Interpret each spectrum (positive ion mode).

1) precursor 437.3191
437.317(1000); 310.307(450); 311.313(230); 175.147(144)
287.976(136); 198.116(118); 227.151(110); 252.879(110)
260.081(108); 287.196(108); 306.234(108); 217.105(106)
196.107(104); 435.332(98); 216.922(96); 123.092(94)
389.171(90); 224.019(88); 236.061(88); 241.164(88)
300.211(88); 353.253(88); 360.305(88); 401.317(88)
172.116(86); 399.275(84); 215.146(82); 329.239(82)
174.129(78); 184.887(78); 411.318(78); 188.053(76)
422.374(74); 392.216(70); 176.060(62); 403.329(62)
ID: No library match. No confident formula. Neutral losses: H2S to 403.329. Fragments with one fitting formula: 123.092 C7H11N2+. It comes off at 13.1 min.

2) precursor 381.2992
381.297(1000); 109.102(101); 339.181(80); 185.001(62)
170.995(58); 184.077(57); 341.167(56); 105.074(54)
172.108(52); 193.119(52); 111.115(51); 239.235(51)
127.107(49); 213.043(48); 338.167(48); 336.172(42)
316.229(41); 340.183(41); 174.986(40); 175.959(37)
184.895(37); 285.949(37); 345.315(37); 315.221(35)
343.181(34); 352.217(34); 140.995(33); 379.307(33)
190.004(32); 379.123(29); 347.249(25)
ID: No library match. No confident formula. Fragments with one fitting formula: 111.115 C8H15+, 109.102 C8H13+. It comes off at 12.6 min.

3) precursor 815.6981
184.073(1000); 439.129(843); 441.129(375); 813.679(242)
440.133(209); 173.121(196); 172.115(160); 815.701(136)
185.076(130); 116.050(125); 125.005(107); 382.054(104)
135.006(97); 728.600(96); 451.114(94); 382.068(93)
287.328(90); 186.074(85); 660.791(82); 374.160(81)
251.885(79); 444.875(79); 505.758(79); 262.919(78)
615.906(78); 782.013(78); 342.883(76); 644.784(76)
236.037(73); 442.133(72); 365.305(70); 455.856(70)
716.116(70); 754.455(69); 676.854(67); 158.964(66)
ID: Tentatively the lipid SM 42:1;O2 (C47H95N2O6P, [M+H]+). It comes off at 12.3 min.

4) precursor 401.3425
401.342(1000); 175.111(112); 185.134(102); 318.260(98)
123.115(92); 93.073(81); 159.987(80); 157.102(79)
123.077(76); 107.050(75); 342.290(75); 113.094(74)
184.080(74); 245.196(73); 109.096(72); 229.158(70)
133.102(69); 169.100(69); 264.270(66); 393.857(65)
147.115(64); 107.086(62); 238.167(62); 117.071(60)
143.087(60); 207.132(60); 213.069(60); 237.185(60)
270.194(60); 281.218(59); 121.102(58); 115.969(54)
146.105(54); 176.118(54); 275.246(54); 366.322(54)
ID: Best ion formula, uncertain: C27H45O2+. It comes off at 13.0 min.

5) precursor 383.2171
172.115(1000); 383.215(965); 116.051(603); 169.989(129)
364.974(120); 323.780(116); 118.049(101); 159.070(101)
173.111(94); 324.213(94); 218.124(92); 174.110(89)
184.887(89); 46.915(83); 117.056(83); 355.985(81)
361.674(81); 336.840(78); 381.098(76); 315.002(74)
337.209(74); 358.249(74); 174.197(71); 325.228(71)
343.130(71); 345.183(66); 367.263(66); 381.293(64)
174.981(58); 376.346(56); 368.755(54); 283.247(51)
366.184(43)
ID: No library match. No confident formula. Fragments with one fitting formula: 174.197 C9H24N3+, 118.049 C4H8NO3+. It comes off at 12.1 min.

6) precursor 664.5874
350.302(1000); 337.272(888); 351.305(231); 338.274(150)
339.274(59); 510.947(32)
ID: Best ion formula, uncertain: C39H79NNaO5+. It comes off at 12.0 min.

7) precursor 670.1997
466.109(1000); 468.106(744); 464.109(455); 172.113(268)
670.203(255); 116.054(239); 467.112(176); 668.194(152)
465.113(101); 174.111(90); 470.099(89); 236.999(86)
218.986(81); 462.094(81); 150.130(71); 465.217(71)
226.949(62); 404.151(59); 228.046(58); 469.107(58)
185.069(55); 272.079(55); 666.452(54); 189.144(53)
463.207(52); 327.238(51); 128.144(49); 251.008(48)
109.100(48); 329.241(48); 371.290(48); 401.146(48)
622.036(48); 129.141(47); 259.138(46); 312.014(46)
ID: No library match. Candidate ion formulas, none certain: C26H40NO17S+ (92% of fragment height). It comes off at 13.1 min.

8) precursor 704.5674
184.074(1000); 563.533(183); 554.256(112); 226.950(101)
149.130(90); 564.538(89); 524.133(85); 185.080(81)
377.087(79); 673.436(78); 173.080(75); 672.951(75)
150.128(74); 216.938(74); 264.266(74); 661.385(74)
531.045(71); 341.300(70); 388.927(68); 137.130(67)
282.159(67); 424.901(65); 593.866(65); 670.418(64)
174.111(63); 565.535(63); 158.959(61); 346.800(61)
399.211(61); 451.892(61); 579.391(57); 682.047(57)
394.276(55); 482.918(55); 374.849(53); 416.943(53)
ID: Likely formula C39H78NO7P ([M+H]+, ion C39H79NO7P+). This scan alone may not settle the call. It comes off at 12.1 min.
Peak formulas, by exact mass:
  150.128 = C10H16N+
  173.080 = C8H13O4+
  174.111 = C8H16NO3+
  264.266 = C18H34N+

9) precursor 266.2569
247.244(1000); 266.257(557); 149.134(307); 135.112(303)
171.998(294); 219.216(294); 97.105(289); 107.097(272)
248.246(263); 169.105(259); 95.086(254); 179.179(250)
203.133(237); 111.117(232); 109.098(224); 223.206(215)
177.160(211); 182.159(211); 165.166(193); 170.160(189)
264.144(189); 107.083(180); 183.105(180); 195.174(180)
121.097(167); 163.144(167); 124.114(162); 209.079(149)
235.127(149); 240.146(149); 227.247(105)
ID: Best ion formula, uncertain: C18H33O+. What was isolated is the M+1 isotope of that ion. It comes off at 12.5 min.

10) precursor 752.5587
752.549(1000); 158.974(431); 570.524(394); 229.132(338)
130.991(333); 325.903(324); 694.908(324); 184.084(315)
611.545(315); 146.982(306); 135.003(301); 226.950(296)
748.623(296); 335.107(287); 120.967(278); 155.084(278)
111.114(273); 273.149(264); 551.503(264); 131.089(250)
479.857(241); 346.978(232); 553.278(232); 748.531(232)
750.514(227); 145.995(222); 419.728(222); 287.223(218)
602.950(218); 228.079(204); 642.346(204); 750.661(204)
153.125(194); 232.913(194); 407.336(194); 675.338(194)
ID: Best ion formula, uncertain: C41H80NNaO7P+. This ion alone may not settle the call. It comes off at 12.8 min.

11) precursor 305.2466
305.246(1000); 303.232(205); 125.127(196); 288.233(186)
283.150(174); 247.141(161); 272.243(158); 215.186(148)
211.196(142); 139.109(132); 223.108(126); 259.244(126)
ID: The ion is C18H34NaO2+. This ion alone may not settle the call. It comes off at 12.5 min.

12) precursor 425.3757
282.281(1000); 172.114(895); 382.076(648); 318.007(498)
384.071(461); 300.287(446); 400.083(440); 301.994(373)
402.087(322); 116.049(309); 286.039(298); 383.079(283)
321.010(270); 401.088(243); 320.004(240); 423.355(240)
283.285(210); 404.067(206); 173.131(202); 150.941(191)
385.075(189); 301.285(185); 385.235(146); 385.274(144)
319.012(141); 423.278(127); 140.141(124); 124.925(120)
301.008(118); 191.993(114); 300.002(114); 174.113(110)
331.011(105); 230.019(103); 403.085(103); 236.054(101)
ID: Best ion formula, uncertain: C25H49N2O3+. This scan alone may not settle the call. Some main peaks are unassigned, so the spectrum may be mixed. It comes off at 12.7 min.

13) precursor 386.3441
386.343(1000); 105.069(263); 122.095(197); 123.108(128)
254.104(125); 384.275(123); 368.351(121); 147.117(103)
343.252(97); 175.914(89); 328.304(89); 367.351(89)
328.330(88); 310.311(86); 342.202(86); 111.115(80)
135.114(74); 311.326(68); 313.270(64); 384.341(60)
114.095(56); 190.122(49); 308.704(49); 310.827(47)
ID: Best ion formula, uncertain: C26H44NO+. It comes off at 13.0 min.

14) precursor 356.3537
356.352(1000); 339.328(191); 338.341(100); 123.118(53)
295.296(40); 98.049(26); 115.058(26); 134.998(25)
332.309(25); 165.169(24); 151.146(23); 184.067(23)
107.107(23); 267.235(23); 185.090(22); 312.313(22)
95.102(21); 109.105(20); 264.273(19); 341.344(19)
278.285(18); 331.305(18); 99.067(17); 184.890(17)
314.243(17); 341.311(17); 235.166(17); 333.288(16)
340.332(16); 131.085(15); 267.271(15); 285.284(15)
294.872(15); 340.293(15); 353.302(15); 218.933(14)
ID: Likely formula C22H45NO2 ([M+H]+, ion C22H46NO2+). It comes off at 12.9 min.
Peak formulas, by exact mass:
  151.146 = C11H19+
  267.271 = C18H35O+
  278.285 = C19H36N+
  295.296 = C20H39O+
  338.341 = C22H44NO+
  339.328 = C22H43O2+
  356.352 = precursor
Possible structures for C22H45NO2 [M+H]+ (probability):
  0.20 Arachidoyl Ethanolamide, CCCCCCCCCCCCCCCCCCCC(=O)NCCO
  0.80 something else

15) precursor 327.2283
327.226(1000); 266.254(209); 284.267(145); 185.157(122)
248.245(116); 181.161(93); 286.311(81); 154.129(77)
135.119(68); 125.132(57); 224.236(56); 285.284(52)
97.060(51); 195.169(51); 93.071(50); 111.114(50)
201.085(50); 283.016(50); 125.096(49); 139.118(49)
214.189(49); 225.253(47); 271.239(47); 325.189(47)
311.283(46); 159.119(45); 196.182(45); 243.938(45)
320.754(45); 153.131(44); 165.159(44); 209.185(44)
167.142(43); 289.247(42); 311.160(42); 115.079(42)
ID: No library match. No confident formula. Fragments with one fitting formula: 125.132 C9H17+, 93.071 C7H9+. It comes off at 12.5 min.

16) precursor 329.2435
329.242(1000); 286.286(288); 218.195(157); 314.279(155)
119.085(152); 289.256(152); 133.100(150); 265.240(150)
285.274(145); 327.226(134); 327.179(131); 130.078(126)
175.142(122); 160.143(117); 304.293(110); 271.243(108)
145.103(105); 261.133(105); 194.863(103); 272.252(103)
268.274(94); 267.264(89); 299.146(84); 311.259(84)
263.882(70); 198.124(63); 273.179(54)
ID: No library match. No confident formula. Neutral losses: C4H8 to 273.179. It comes off at 13.1 min.

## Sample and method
Species: Streptococcus pneumoniae
Mass spectrometer: maXis
Material: biofilm extract
Title: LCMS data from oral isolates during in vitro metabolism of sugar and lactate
